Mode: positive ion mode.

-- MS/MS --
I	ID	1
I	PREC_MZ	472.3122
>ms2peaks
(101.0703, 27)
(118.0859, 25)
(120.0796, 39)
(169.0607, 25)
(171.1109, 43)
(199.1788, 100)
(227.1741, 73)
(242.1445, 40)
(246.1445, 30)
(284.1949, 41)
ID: Ion formula probably C22H42N5O6+. Estimated probability 0.53. Eluted at 206 s.

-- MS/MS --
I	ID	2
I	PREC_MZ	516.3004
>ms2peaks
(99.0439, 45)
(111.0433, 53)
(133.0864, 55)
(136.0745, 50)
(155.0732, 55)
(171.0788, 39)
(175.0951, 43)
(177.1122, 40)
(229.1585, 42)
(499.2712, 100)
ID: Ion formula probably C22H46NO12+. This scan alone may not settle the call. Eluted at 214 s.

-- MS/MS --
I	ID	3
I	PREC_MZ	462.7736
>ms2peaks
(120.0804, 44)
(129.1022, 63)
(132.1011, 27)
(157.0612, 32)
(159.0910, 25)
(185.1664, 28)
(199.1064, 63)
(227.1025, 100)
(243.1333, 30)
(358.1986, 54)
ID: Small ions: 159.0910 C10H11N2+, 129.1022 C6H13N2O+, 120.0804 C8H10N+. Often a marker: 159.0910 (tryptophan immonium), 120.0804 (phenylalanine immonium); isomers are possible. Eluted at 221 s.

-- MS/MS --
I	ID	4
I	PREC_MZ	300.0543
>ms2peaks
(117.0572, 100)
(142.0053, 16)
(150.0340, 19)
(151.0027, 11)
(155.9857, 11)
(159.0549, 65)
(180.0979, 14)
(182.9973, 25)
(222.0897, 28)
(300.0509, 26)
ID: Unknown. Eluted at 227 s.

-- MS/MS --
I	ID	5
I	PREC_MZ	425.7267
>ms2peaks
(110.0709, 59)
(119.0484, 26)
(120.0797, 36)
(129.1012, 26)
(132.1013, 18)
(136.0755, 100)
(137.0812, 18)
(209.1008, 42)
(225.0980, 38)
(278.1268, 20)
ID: Small ions: 136.0755 C8H10NO+, 120.0797 C8H10N+. Often a marker: 136.0755 (tyrosine immonium), 120.0797 (phenylalanine immonium); isomers are possible. Eluted at 254 s.

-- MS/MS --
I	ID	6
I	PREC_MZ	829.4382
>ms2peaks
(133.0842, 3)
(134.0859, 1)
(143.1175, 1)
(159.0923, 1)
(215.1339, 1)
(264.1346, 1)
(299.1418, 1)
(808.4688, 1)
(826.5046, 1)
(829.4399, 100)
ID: Not annotated. Eluted at 268 s.

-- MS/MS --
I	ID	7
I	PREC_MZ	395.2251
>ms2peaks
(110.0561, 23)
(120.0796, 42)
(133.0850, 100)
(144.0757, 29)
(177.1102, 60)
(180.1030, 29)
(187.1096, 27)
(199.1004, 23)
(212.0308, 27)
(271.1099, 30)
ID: Small ions: 144.0757 C5H10N3O2+, 120.0796 C8H10N+. Often a marker: 120.0796 (phenylalanine immonium); isomers are possible. Eluted at 269 s.

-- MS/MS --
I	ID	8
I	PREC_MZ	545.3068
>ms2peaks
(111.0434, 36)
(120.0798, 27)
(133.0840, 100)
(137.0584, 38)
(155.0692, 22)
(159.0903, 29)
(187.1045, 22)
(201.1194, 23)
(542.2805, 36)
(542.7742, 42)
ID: Ion formula probably C22H41N8O8+. This spectrum alone may not be enough to confirm it. Estimated probability 0.64. Eluted at 277 s.

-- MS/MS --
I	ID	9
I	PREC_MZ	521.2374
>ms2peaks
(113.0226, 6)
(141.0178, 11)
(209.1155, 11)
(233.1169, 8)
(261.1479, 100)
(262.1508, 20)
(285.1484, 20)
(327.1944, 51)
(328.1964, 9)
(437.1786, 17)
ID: Ion formula probably C27H37O10+. This ion alone may not settle the call. Estimated probability 0.78. Eluted at 307 s.

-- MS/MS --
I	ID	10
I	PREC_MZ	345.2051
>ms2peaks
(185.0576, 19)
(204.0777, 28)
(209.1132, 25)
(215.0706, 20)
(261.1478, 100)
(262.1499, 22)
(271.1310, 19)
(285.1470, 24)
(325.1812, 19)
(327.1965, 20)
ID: Fragment formulas: 285.1470 C18H21O3+, 261.1478 C16H21O3+. Ion formula C21H29O4+; adduct and structure open. Eluted at 307 s.

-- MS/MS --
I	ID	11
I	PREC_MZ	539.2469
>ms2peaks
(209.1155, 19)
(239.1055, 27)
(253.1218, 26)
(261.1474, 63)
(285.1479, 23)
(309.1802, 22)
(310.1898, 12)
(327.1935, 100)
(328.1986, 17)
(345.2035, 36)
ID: Ion formula probably C27H39O11+. Estimated probability 0.80. Eluted at 308 s.

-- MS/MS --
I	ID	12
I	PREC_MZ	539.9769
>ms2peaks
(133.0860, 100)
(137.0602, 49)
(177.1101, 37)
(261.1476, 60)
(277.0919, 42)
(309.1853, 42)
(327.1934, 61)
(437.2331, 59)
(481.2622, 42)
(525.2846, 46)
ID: Small ions: 137.0602 C8H9O2+, 133.0860 C6H13O3+. Often a marker: 133.0860 (polyethylene glycol unit); isomers are possible. Eluted at 314 s.

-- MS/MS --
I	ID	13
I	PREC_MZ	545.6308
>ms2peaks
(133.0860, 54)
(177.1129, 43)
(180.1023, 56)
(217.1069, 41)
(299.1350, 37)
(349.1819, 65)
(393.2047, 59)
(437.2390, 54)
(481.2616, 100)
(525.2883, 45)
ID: Small ions: 133.0860 C6H13O3+. Often a marker: 133.0860 (polyethylene glycol unit); isomers are possible. Eluted at 316 s.

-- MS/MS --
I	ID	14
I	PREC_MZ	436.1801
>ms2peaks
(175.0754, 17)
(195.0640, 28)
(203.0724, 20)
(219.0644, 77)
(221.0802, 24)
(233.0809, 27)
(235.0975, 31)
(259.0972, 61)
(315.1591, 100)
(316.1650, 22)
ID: Formula candidates: C22H30NO6S+ (96% of fragment height). Eluted at 317 s.

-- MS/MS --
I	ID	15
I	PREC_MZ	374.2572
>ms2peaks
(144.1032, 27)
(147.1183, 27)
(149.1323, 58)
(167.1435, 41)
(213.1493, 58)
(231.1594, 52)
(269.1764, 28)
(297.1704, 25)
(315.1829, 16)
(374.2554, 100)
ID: Neutral losses: C3H9N to 315.1829. Small ions: 167.1435 C11H19O+, 149.1323 C11H17+. Eluted at 320 s.

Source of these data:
The study covers: Homo sapiens, Rattus norvegicus
MS platform: maXis
Preparation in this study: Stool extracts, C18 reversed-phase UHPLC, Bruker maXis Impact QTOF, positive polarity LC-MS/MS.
Material: stool
Method: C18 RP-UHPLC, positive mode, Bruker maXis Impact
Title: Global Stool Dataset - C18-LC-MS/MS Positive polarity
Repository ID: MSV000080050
